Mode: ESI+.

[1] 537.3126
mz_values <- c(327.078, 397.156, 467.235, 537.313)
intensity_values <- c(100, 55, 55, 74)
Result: C33H46O4P+; most likely C33H45O4P as [M+H]+. No structure assigned. Class: Organic phosphoric acids and derivatives. (p = 0.79). Observed at 12.2 min.
Structure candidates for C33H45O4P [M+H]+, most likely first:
- tris[4-(2-methylbutan-2-yl)phenyl] phosphate, CCC(C)(C)c1ccc(OP(=O)(Oc2ccc(C(C)(C)CC)cc2)Oc2ccc(C(C)(C)CC)cc2)cc1 (49%)
- tris[2-(2-methylbutan-2-yl)phenyl] phosphate, CCC(C)(C)c1ccccc1OP(=O)(Oc1ccccc1C(C)(C)CC)Oc1ccccc1C(C)(C)CC (3%)
- tris(4-pentan-3-ylphenyl) phosphate, CCC(CC)c1ccc(OP(=O)(Oc2ccc(C(CC)CC)cc2)Oc2ccc(C(CC)CC)cc2)cc1 (3%)
- none of these (45%)
Peak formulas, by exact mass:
- 537.313: C33H46O4P+ (precursor)
- 467.235: C28H36O4P+
- 397.156: C23H26O4P+
- 327.078: C18H16O4P+

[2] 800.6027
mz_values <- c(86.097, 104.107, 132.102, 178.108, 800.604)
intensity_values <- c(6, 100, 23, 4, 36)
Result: Tentative composition C48H82NO8+. Observed at 12.6 min.
Peak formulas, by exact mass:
- 800.604: C48H82NO8+ (precursor)
- 132.102: C6H14NO2+
- 104.107: C5H14NO+
- 86.097: C5H12N+

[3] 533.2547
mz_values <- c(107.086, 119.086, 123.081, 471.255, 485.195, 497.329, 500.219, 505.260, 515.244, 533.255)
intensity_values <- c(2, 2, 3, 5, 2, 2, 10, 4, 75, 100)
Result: C33H33N4O3+; most likely C33H32N4O3 as [M+H]+. No structure assigned. (p = 0.79). Observed at 11.3 min.
Peak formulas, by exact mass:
- 533.255: C33H33N4O3+ (precursor)
- 515.244: C33H31N4O2+
- 505.260: C32H33N4O2+
- 471.255: C32H31N4+

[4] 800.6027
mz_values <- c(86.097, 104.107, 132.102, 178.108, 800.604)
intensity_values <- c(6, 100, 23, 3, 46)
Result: Tentative composition C48H82NO8+. Observed at 12.3 min.
Peak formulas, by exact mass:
- 800.604: C48H82NO8+ (precursor)
- 132.102: C6H14NO2+
- 104.107: C5H14NO+
- 86.097: C5H12N+

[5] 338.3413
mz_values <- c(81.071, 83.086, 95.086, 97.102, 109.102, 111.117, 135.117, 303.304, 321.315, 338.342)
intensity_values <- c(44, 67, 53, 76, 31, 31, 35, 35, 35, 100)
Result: C22H44NO+; most likely C22H43NO as [M+H]+. No structure assigned. Class: Fatty Acyls. (p = 0.98). Observed at 12.3 min.
Peak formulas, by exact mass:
- 338.342: C22H44NO+ (precursor)
- 321.315: C22H41O+
- 303.304: C22H39+
- 135.117: C10H15+
- 111.117: C8H15+
- 109.102: C8H13+
- 97.102: C7H13+
- 95.086: C7H11+
- 83.086: C6H11+
- 81.071: C6H9+

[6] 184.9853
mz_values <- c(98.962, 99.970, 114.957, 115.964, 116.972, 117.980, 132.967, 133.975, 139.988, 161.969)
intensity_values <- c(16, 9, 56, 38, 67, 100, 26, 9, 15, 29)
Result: Likely inorganic or metal-containing ion. (p = 0.80). Observed at 13.1 min.

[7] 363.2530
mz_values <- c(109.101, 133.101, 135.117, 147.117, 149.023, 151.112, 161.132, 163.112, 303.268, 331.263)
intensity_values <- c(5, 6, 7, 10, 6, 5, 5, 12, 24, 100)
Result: The ion is C22H35O4+. Observed at 11.4 min.

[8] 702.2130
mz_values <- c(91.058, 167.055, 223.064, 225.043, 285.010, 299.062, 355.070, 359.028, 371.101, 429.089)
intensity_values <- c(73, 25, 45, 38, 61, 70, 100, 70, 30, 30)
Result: Formula: undetermined. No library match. Observed at 11.8 min.

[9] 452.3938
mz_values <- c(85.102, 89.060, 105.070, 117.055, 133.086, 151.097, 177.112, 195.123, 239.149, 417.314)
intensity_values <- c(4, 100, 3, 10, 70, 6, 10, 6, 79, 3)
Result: [M+NH4]+ of C24H50O6; probably CCCCCCCCCCCCCCOCCOCCOCCOCCOCCO or a near isomer. Class: Organooxygen compounds. (p = 0.74). Observed at 11.2 min.
Structure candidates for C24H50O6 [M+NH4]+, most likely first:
- CCCCCCCCCCCCCCOCCOCCOCCOCCOCCO (74%)
- none of these (26%)
Peak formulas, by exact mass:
- 239.149: C10H23O6+
- 195.123: C8H19O5+
- 151.097: C6H15O4+
- 117.055: C5H9O3+
- 85.102: C6H13+

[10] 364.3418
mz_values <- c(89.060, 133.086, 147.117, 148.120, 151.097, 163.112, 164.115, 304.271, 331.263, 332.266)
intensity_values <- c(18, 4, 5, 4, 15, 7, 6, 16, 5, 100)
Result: The ion is C20H46NO4+. A better scan would help confirm this. Much of the strong signal is not assigned to this ion. Observed at 11.3 min.

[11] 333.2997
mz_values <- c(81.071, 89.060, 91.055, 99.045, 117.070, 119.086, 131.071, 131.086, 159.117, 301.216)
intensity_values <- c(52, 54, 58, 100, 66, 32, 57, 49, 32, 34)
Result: Tentatively 2-[2-(2-tridecoxyethoxy)ethoxy]ethanol, CCCCCCCCCCCCCOCCOCCOCCO or a related isomer (C19H40O4, [M+H]+). Class: Organooxygen compounds. A better scan would help confirm this. (p = 0.57). Observed at 11.1 min.
Structure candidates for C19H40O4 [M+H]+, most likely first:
- 2-[2-(2-tridecoxyethoxy)ethoxy]ethanol, CCCCCCCCCCCCCOCCOCCOCCO (57%)
- 2-[2-[2-(11-methyldodecoxy)ethoxy]ethoxy]ethanol, CC(C)CCCCCCCCCCOCCOCCOCCO (3%)
- none of these (40%)
Peak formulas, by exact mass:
- 131.071: C6H11O3+
- 119.086: C9H11+
- 99.045: C5H7O2+
- 91.055: C7H7+
- 81.071: C6H9+

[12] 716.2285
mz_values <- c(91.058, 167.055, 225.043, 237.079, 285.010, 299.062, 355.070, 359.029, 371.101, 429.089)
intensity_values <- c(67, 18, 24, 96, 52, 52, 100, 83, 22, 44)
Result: Likely siloxane background ion. (p = 0.95). Observed at 12.8 min.

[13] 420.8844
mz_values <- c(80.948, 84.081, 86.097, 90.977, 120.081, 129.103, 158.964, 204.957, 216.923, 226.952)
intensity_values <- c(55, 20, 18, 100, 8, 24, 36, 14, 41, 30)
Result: Likely inorganic or metal-containing ion. (p = 0.80). Observed at 13.1 min.

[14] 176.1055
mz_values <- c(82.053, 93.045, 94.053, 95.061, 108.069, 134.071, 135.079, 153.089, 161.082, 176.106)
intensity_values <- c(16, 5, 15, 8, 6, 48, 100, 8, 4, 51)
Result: Low-mass fragments fit 134.071 C7H8N3+. Formula: undetermined. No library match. Observed at 11.3 min.

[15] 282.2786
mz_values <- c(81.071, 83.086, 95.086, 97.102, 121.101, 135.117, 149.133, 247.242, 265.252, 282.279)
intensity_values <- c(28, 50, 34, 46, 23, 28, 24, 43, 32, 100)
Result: A weak lead: FA 18:1 amide, C18H35NO, [M+H]+. (p = 0.52). Observed at 11.2 min.
Peak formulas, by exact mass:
- 282.279: C18H36NO+ (precursor)
- 265.252: C18H33O+
- 247.242: C18H31+
- 149.133: C11H17+
- 135.117: C10H15+
- 121.101: C9H13+
- 97.102: C7H13+
- 95.086: C7H11+
- 83.086: C6H11+
- 81.071: C6H9+

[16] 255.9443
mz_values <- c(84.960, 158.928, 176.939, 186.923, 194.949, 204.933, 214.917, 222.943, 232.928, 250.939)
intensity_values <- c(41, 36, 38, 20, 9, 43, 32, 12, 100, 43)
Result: Likely inorganic or metal-containing ion. (p = 0.80). Observed at 13.1 min.

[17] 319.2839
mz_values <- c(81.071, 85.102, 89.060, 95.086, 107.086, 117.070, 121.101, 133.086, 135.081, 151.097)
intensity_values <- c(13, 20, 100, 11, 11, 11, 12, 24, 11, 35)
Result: Tentative composition C18H39O4+. A better scan would help confirm this. (p = 0.81). Observed at 11.0 min.
Structure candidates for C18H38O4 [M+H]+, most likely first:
- Triethylene Glycol Monododecyl Ether, CCCCCCCCCCCCOCCOCCOCCO (10%)
- none of these (90%)
Peak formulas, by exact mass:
- 151.097: C6H15O4+
- 121.101: C9H13+
- 107.086: C8H11+
- 95.086: C7H11+
- 85.102: C6H13+
- 81.071: C6H9+

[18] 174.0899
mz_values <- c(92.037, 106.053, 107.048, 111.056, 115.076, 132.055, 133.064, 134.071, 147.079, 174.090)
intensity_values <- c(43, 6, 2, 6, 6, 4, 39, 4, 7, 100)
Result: Precursor loses HCN to 147.079. Low-mass fragments fit 134.071 C7H8N3+, 115.076 C6H11O2+. Formula: undetermined. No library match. Observed at 11.5 min.

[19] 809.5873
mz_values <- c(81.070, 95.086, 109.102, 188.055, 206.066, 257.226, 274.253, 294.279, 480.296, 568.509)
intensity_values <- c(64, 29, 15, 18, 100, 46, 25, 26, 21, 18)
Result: Low-mass fragments fit 109.102 C8H13+, 95.086 C7H11+, 81.070 C6H9+. Formula: undetermined. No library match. Observed at 13.1 min.

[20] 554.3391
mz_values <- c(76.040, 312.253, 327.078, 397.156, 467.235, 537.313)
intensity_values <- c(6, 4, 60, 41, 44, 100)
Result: Tentative composition C33H49NO4P+. (p = 0.73). Observed at 12.2 min.
Structure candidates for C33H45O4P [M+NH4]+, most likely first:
- tris[4-(2-methylbutan-2-yl)phenyl] phosphate, CCC(C)(C)c1ccc(OP(=O)(Oc2ccc(C(C)(C)CC)cc2)Oc2ccc(C(C)(C)CC)cc2)cc1 (46%)
- tris(4-pentylphenyl) phosphate, CCCCCc1ccc(OP(=O)(Oc2ccc(CCCCC)cc2)Oc2ccc(CCCCC)cc2)cc1 (5%)
- none of these (49%)
Peak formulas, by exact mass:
- 537.313: C33H46O4P+
- 467.235: C28H36O4P+
- 397.156: C23H26O4P+
- 327.078: C18H16O4P+

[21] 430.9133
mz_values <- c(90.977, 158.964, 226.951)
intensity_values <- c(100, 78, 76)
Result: Reads as salt cluster ion (C6H6O12Na7+). (p = 0.84). Observed at 13.1 min.

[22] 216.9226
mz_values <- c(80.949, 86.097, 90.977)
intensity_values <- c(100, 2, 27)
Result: Reads as salt cluster ion (C2H2O4ClNa4+). A better scan would help confirm this. (p = 0.95). Observed at 13.0 min.

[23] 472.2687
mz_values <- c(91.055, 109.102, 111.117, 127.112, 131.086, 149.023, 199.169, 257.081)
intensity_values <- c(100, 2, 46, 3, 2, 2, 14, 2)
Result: Tentatively CC(C)C(=O)OCC(C)(C)C(OC(=O)c1ccccc1C(=O)OCc1ccccc1)C(C)C or a related isomer (C27H34O6, [M+NH4]+). (p = 0.55). Observed at 11.0 min.
Structure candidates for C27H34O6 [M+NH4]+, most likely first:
- CC(C)C(=O)OCC(C)(C)C(OC(=O)c1ccccc1C(=O)OCc1ccccc1)C(C)C (55%)
- CCC(OC(=O)c1ccccc1C(=O)OCc1ccccc1)C(C)C(C)(C)OC(=O)C(C)C (3%)
- none of these (42%)
Peak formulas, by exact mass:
- 199.169: C12H23O2+
- 111.117: C8H15+
- 91.055: C7H7+

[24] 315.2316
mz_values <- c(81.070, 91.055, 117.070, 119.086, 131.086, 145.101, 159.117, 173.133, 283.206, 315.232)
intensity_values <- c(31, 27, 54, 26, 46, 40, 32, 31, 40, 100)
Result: A weak lead: FA 20:5;O methyl ester, C21H32O3, [M+H-H2O]+. (p = 0.84). Observed at 11.2 min.
Peak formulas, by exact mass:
- 315.232: C21H31O2+ (precursor)
- 283.206: C20H27O+
- 173.133: C13H17+
- 159.117: C12H15+
- 145.101: C11H13+
- 131.086: C10H11+
- 119.086: C9H11+
- 117.070: C9H9+
- 91.055: C7H7+
- 81.070: C6H9+

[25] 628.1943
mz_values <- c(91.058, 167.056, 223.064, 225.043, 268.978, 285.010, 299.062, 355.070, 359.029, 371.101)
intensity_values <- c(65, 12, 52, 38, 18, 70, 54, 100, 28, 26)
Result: Likely siloxane background ion. (p = 0.95). Observed at 11.4 min.

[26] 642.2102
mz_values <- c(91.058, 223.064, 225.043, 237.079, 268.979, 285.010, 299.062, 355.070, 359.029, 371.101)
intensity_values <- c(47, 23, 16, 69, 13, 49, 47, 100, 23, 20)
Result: Likely siloxane background ion. (p = 0.95). Observed at 12.1 min.

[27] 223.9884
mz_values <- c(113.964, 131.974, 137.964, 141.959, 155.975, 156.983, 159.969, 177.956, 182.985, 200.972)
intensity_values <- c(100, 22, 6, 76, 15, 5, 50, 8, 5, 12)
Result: Likely inorganic or metal-containing ion. (p = 0.80). Observed at 13.1 min.

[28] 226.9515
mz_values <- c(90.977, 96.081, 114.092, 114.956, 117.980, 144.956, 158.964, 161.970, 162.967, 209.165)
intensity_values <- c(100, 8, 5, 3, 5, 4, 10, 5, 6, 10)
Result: Likely inorganic or metal-containing ion. A better scan would help confirm this. (p = 0.78). Observed at 13.1 min.

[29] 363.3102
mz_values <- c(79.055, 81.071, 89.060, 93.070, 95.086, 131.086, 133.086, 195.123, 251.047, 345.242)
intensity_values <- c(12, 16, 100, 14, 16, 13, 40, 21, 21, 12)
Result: [M+H]+ of C20H42O5; probably 3,6,9,12-Tetraoxatetracosan-1-ol, CCCCCCCCCCCCOCCOCCOCCOCCO or a near isomer. Class: Organooxygen compounds. (p = 0.75). Observed at 10.9 min.
Structure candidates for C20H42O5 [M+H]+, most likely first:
- 3,6,9,12-Tetraoxatetracosan-1-ol, CCCCCCCCCCCCOCCOCCOCCOCCO (22%)
- none of these (78%)
Peak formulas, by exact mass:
- 195.123: C8H19O5+
- 131.086: C10H11+
- 95.086: C7H11+
- 93.070: C7H9+
- 81.071: C6H9+
- 79.055: C6H7+

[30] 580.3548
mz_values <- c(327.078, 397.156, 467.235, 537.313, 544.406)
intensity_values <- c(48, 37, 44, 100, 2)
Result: Candidate ion formulas, none certain: C35H51NO4P+ 0.23. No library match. Observed at 12.2 min.

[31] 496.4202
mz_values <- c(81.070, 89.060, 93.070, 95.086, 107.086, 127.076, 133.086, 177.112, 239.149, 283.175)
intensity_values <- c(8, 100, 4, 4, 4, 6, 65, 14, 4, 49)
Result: C26H58NO7+; most likely C26H54O7 as [M+NH4]+. No structure assigned. (p = 0.88). Observed at 11.2 min.
Structure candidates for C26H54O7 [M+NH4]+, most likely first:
- 3,6,9,12,15,18-Hexaoxadotriacontan-1-ol, CCCCCCCCCCCCCCOCCOCCOCCOCCOCCOCCO (30%)
- CCCCCCCCCCCCC(C)OCCOCCOCCOCCOCCOCCO (in silico) (7%)
- none of these (63%)
Peak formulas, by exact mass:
- 283.175: C12H27O7+
- 127.076: C7H11O2+
- 107.086: C8H11+
- 93.070: C7H9+
- 81.070: C6H9+

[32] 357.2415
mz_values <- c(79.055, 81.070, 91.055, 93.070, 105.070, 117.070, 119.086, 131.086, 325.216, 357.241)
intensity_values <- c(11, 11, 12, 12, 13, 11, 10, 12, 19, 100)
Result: Precursor loses CH4O to 325.216. Low-mass fragments fit 131.086 C10H11+, 119.086 C9H11+, 117.070 C9H9+, 105.070 C8H9+, 93.070 C7H9+, 91.055 C7H7+, 81.070 C6H9+. Candidate ion formulas, none certain: C23H33O3+ 0.49. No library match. Observed at 11.0 min.

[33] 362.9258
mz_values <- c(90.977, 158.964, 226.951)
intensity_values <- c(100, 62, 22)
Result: Likely inorganic or metal-containing ion. (p = 0.80). Observed at 13.1 min.

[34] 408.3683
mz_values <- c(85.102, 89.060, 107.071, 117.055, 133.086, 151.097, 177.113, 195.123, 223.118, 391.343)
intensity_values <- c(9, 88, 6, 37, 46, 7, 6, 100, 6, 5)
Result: C22H50NO5+; most likely C22H46O5 as [M+NH4]+. No structure assigned. Class: Organooxygen compounds. (p = 0.88). Observed at 11.2 min.
Structure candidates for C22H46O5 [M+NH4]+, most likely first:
- 2-[2-[2-(2-tetradecoxyethoxy)ethoxy]ethoxy]ethanol, CCCCCCCCCCCCCCOCCOCCOCCOCCO (49%)
- none of these (51%)
Peak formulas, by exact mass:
- 391.343: C22H47O5+
- 195.123: C8H19O5+
- 151.097: C6H15O4+
- 117.055: C5H9O3+
- 107.071: C4H11O3+
- 85.102: C6H13+

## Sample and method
Organism listed for the study: Lingulodinium
Mass spectrometer: Q Exactive
Sample metadata: material: seawater dissolved organic matter (PPL extracted); method: positive mode; setting: coastal pier, red tide bloom
Study: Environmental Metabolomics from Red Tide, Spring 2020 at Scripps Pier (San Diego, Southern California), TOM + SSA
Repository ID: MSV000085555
